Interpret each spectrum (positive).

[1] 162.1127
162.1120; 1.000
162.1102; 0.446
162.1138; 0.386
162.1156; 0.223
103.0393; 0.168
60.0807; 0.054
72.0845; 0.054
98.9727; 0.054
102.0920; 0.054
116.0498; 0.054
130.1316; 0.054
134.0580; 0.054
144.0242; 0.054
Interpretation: Ion formula C7H16NO3+; adduct and structure open. tR 0.7 min.

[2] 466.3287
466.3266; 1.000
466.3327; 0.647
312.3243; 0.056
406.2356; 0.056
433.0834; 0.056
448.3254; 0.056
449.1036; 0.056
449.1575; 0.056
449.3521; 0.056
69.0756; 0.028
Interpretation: Best ion formula, uncertain: C23H49NO6P+. A better scan would help confirm this. tR 4.5 min.

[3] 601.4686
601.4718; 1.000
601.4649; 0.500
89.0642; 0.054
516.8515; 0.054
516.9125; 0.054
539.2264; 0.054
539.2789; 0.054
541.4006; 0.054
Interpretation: Best ion formula, uncertain: C33H66N2O5P+. Another ion of the same compound would help confirm this. tR 5.3 min.

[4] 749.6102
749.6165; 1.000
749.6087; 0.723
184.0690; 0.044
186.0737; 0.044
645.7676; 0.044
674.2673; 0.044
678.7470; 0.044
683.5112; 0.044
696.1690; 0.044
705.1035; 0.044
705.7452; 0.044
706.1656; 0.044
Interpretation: Best ion formula, uncertain: C41H86N2O7P+. A better scan would help confirm this. tR 12.1 min.

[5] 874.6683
874.6575; 1.000
874.6659; 0.554 = C52H93NO7P+ precursor
874.6742; 0.500 = C52H93NO7P+ precursor
814.4803; 0.109
184.0611; 0.054 = C8H10NO4+
184.0726; 0.054 = C5H15NO4P+
Interpretation: Best ion formula, uncertain: C52H93NO7P+. tR 12.6 min.

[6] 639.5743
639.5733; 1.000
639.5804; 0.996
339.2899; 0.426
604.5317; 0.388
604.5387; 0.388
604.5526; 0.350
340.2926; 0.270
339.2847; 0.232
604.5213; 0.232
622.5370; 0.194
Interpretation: Best ion formula, uncertain: C39H76NO5+. The selected precursor is its M+1 isotope peak. tR 13.8 min.

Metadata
Organism: Homo sapiens
Preparation in this study: Plasma lipid extraction; UPLC (ACQUITY H-Class) coupled to TripleTOF 5600 mass spectrometer.
This injection: clinical group: healthy control; material: plasma
Data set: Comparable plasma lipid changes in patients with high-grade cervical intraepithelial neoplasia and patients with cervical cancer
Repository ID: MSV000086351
